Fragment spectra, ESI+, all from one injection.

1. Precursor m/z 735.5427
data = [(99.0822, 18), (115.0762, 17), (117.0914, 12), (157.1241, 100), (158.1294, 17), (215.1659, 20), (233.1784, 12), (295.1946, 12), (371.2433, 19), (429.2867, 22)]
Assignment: Fragments with one fitting formula: 117.0914 C6H13O2+, 115.0762 C6H11O2+. Retention time: 10.3 min.

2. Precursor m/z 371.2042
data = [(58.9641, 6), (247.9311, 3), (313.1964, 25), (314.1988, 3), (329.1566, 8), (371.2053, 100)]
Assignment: Mass differences fit C3H6 to 329.1566. Tentative formulas, best first: C17H32NaO7+, score 0.10. Retention time: 4.9 min.

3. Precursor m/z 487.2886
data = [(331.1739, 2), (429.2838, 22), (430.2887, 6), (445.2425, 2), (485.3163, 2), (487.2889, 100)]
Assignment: Tentative formulas, best first: C25H43O9+, score 0.24. Retention time: 5.7 min.

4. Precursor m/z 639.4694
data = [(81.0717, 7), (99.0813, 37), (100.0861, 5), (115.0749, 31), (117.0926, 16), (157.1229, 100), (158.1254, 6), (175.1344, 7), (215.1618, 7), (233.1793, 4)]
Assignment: Ion formula probably C33H67O11+. Estimated probability 0.85. Retention time: 7.0 min.
Annotated peaks: 99.0813 = C6H11O+; 115.0749 = C6H11O2+; 157.1229 = C9H17O2+

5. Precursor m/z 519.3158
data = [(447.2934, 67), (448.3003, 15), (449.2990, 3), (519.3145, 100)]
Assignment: Ion C24H48NaO10+, likely [M+Na]+ of C24H48O10; structure open. This scan alone may not settle the call. Estimated probability 0.77. Retention time: 5.0 min.
Candidates for C24H48O10 [M+Na]+, with the chance of each: CC(O)COC(C)COC(C)COC(C)COC(C)COC(C)COC(C)COCCC(=O)O 0.16; CC(O)COC(C)COC(C)COC(C)COC(C)COC(C)COC(C)COC(C)C(=O)O (in silico) 0.03; other 0.81

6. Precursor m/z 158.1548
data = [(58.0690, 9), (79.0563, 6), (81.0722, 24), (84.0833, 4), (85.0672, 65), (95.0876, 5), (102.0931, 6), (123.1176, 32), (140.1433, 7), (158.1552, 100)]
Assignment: Mass differences fit H2O to 140.1433, H2O + NH3 to 123.1176. Fragments with one fitting formula: 140.1433 C9H18N+. Retention time: 0.3 min.

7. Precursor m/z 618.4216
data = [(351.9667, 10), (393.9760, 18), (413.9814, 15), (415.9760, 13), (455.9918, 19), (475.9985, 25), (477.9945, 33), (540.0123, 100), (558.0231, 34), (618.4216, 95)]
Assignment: Ion formula probably C32H60NO10+. This scan alone may not settle the call. Much of the strong signal is not assigned to this ion. Retention time: 8.9 min.

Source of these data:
Species: Mus musculus
MS platform: impact
Method: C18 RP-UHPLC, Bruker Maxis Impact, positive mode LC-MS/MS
